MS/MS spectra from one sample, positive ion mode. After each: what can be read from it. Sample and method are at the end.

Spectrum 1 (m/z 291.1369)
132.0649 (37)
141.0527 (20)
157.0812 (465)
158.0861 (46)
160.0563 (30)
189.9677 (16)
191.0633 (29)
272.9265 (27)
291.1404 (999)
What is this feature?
Small ions: 132.0649 C5H10NO3+. Formula candidates: C12H23N2O4S+, score 0.10. It comes off at 50 s.

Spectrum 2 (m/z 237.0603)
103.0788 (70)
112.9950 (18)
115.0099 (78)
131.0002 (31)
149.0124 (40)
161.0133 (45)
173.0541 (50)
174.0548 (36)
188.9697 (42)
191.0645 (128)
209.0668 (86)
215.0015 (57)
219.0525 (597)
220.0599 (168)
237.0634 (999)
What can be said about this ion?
Mass differences fit CO to 209.0668. Small ions: 173.0541 C6H9N2O4+. Formula candidates: C9H9N4O4+, score 0.13. It comes off at 50 s.

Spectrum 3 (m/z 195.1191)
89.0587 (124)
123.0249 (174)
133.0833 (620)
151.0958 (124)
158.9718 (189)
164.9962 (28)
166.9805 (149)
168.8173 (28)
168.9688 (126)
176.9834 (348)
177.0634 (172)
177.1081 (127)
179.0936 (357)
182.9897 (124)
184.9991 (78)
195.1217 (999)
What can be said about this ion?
Mass differences fit H2O to 177.1081. It comes off at 51 s.

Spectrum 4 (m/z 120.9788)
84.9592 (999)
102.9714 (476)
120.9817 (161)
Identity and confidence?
Reads as inorganic or metal-containing ion. A better scan would help confirm this. (p = 0.74). It comes off at 54 s.

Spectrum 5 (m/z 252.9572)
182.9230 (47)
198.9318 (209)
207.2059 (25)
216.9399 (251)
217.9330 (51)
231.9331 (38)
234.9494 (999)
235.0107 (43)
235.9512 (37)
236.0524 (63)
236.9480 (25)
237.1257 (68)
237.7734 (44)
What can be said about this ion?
Reads as inorganic or metal-containing ion. (p = 0.80). It comes off at 54 s.

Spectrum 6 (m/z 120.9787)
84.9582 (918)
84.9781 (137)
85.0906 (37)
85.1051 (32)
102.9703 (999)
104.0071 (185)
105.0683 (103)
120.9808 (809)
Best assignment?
Reads as inorganic or metal-containing ion. A better scan would help confirm this. (p = 0.78). It comes off at 56 s.

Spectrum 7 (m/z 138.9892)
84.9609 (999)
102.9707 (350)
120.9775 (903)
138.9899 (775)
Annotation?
Reads as inorganic or metal-containing ion. (p = 0.80). It comes off at 56 s.

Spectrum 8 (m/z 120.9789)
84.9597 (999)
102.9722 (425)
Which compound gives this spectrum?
Reads as inorganic or metal-containing ion. A better scan would help confirm this. (p = 0.78). It comes off at 58 s.

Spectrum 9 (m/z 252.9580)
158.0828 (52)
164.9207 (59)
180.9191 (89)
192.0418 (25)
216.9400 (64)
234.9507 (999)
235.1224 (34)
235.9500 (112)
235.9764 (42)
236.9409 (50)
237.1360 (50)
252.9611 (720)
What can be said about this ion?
Reads as inorganic or metal-containing ion. (p = 0.80). It comes off at 59 s.

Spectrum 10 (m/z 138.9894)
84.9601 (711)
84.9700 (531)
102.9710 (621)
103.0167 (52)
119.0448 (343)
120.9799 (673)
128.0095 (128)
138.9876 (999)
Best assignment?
Reads as inorganic or metal-containing ion. (p = 0.80). It comes off at 59 s.

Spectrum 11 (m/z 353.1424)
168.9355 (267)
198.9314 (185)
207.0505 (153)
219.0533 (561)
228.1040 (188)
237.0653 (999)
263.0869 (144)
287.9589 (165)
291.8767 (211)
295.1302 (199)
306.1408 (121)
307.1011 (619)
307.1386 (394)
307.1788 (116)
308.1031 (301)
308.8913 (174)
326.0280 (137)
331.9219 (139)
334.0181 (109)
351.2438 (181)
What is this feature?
Mass differences fit CH2O2 to 307.1386, C2H6O to 307.1011. It comes off at 60 s.

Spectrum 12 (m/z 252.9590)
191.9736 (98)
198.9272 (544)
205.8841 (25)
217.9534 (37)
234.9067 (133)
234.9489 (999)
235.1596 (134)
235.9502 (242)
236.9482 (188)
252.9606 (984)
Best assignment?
Reads as inorganic or metal-containing ion. (p = 0.80). It comes off at 61 s.

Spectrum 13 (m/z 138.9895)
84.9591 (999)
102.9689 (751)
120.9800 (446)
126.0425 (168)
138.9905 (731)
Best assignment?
Reads as calcium adduct ion (CaCH7O5+). (p = 0.79). It comes off at 64 s.

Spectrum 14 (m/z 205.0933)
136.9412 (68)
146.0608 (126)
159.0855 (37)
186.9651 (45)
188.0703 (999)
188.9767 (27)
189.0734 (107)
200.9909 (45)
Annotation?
Formula candidates: C9H12F3N2+, score 0.36. It comes off at 67 s.

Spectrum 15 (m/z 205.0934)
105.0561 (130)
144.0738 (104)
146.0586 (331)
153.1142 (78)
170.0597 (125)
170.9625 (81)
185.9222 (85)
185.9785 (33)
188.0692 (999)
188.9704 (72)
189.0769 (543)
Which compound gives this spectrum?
Formula candidates: C9H14N2NaO2+, score 0.09. It comes off at 68 s.

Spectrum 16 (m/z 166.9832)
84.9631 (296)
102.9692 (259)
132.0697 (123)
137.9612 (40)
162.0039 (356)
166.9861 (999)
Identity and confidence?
Reads as inorganic or metal-containing ion. A better scan would help confirm this. (p = 0.71). It comes off at 69 s.

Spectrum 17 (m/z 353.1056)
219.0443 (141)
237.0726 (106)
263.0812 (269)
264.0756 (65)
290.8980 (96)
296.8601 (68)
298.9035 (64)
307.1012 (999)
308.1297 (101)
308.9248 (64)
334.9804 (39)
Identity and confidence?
Mass differences fit CH2O2 to 307.1012. Formula candidates: C19H18N2O3P+, score 0.20. It comes off at 73 s.

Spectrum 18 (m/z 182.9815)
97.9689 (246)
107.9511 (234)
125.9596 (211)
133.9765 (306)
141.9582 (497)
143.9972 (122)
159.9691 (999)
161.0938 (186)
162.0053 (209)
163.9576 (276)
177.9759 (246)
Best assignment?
Reads as inorganic or metal-containing ion. A better scan would help confirm this. (p = 0.74). It comes off at 75 s.

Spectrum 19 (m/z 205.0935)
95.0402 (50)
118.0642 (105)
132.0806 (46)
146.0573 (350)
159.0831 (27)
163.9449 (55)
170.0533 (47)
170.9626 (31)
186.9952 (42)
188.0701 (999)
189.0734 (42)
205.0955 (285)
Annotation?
Formula candidates: C9H14N2NaO2+, score 0.10. It comes off at 76 s.

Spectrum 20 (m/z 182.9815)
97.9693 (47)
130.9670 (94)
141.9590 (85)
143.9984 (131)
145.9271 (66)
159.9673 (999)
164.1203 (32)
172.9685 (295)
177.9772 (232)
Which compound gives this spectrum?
Reads as inorganic or metal-containing ion. A better scan would help confirm this. (p = 0.75). It comes off at 77 s.

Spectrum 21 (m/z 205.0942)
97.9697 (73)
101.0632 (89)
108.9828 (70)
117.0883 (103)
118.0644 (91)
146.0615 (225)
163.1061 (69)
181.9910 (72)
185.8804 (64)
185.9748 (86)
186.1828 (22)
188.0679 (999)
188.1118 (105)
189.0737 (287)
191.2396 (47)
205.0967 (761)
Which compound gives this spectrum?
Mass differences fit NH3 to 188.0679. It comes off at 77 s.

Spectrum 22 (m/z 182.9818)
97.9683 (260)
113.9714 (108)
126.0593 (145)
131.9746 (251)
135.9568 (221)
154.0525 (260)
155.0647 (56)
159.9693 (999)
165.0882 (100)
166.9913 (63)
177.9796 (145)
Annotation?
Reads as inorganic or metal-containing ion. A better scan would help confirm this. (p = 0.78). It comes off at 88 s.

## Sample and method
Source: Homo sapiens
Mass spectrometer: maXis
Preparation in this study: Skin swabbed with moist swab (50% ethanol), extracted in ethanol-water 1:1, internal standards sulfadimethoxine and sulfachloropyridazine; reverse phase C18, ESI positive, maXis QTOF.
Sample: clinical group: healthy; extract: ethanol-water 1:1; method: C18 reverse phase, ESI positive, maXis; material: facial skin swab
Title: Shiseido skin samples
Accession: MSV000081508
